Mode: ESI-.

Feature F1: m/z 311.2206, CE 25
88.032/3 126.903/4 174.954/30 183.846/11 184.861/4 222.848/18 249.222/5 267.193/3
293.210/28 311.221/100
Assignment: Ion formula probably C18H31O4-. Observed at 1098 s.

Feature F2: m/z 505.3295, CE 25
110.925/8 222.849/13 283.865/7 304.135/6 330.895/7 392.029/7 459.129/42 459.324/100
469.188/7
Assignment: Ion formula probably C33H45O4-. This scan alone may not settle the call. (p = 0.86). Observed at 1099 s.
Peaks: 459.324 C32H43O2- (CH2O2 lost)

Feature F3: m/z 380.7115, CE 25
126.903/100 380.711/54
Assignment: Likely inorganic or metal-containing ion. (p = 0.65). Observed at 1100 s.

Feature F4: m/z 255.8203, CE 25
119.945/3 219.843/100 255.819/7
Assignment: Likely inorganic or metal-containing ion. This scan alone may not settle the call. (p = 0.78). Observed at 1100 s.

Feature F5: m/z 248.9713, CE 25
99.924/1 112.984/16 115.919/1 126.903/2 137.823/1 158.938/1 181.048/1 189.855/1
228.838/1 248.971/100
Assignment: Likely inorganic or metal-containing ion. (p = 0.80). Observed at 1102 s.

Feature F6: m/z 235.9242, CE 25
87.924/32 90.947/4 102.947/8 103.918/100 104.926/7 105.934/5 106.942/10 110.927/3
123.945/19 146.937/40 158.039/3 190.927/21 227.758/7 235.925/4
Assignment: Likely inorganic or metal-containing ion. (p = 0.80). Observed at 1104 s.

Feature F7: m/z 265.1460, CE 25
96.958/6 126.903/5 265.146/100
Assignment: Likely inorganic or metal-containing ion. (p = 0.80). Observed at 1105 s.

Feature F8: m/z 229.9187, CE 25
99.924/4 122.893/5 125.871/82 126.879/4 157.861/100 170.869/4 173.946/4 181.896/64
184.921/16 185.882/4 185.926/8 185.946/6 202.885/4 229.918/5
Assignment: Likely inorganic or metal-containing ion. (p = 0.80) The spectrum may be mixed. Observed at 1105 s.

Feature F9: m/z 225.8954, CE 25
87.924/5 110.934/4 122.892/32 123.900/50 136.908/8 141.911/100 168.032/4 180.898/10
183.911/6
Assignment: Likely inorganic or metal-containing ion. (p = 0.80). Observed at 1106 s.

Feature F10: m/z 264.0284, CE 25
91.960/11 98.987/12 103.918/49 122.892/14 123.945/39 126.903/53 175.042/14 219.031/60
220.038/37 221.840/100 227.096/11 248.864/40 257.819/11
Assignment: Likely inorganic or metal-containing ion. (p = 0.80). Observed at 1107 s.

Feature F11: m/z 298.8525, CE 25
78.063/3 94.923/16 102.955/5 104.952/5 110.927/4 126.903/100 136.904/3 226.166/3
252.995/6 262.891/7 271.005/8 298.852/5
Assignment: Likely inorganic or metal-containing ion. (p = 0.80) The spectrum may be mixed. Observed at 1109 s.

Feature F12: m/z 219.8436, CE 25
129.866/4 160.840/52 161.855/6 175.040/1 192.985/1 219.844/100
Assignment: Likely inorganic or metal-containing ion. This scan alone may not settle the call. (p = 0.78). Observed at 1109 s.

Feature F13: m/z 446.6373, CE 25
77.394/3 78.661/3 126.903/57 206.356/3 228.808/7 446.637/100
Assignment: Likely inorganic or metal-containing ion. (p = 0.80). Observed at 1110 s.

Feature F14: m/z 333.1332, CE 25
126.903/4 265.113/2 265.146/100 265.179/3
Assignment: [M-H+HCOONa]- of C12H26O4S; a weak lead is Dodecyl sulfate, CCCCCCCCCCCCOS(=O)(=O)O or something close to it. This ion alone may not settle the call. (p = 0.69). Observed at 1112 s.
Peaks: 265.146 C12H25O4S- (CHNaO2 lost)

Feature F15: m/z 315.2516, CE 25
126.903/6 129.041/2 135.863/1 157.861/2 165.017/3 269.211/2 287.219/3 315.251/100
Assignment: Ion formula probably C18H35O4-. This scan alone may not settle the call. Observed at 1115 s.

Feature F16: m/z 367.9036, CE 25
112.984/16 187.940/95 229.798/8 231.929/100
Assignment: Likely inorganic or metal-containing ion. (p = 0.80). Observed at 1115 s.

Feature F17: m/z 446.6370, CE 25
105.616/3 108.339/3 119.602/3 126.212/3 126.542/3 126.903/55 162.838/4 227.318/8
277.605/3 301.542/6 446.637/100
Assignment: Likely inorganic or metal-containing ion. This scan alone may not settle the call. (p = 0.78). Observed at 1117 s.

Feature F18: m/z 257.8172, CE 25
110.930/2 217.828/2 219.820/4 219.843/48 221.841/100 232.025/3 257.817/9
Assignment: Likely inorganic or metal-containing ion. This scan alone may not settle the call. (p = 0.78). Observed at 1119 s.

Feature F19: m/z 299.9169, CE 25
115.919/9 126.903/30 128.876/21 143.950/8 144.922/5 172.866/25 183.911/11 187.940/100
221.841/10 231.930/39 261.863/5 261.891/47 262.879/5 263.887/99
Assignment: Likely inorganic or metal-containing ion. (p = 0.80) The spectrum may be mixed. Observed at 1119 s.

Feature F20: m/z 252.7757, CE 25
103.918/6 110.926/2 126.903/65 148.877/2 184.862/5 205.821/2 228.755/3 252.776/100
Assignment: Likely inorganic or metal-containing ion. (p = 0.80). Observed at 1120 s.

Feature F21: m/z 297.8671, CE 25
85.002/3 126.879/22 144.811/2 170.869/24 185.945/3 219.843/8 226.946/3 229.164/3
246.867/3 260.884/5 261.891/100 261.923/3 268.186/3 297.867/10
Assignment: Likely inorganic or metal-containing ion. (p = 0.80). Observed at 1122 s.

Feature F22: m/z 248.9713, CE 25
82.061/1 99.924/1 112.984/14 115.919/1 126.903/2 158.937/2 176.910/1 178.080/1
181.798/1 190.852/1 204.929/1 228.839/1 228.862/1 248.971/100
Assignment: Likely inorganic or metal-containing ion. (p = 0.80). Observed at 1123 s.

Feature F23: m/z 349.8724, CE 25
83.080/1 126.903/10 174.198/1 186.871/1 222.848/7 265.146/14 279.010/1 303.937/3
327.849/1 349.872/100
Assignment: Likely inorganic or metal-containing ion. (p = 0.80). Observed at 1123 s.

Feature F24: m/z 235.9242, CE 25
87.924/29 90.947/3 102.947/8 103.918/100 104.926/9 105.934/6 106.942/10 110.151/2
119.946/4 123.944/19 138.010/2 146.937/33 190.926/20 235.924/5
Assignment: Likely inorganic or metal-containing ion. (p = 0.80). Observed at 1124 s.

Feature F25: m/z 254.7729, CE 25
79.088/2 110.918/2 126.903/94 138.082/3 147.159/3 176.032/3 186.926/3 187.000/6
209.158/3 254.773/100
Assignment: Likely inorganic or metal-containing ion. (p = 0.80). Observed at 1125 s.

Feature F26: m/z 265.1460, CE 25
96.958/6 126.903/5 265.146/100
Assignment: Likely inorganic or metal-containing ion. (p = 0.80). Observed at 1125 s.

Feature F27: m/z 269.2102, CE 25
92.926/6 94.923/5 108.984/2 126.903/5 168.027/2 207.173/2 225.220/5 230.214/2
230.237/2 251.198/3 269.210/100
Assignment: Ion formula probably C16H29O3-. Observed at 1126 s.

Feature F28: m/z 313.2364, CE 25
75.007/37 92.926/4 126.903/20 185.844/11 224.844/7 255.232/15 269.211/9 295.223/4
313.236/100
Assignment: Ion formula probably C18H33O4-. This scan alone may not settle the call. Observed at 1126 s.

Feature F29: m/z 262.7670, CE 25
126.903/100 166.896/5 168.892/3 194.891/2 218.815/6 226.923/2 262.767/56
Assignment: Likely inorganic or metal-containing ion. (p = 0.80). Observed at 1126 s.

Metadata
Source: Mus musculus
Instrument: Thermo Q Exactive Plus Orbitrap
Preparation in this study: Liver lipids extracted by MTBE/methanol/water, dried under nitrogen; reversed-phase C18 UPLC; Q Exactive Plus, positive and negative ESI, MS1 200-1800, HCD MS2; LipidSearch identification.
Material: liver
Time: 16 weeks
Method: negative mode, reversed phase C18
Treatment: normal diet
Genotype: LBP overexpression knock-in (LBP KI/KI)
Data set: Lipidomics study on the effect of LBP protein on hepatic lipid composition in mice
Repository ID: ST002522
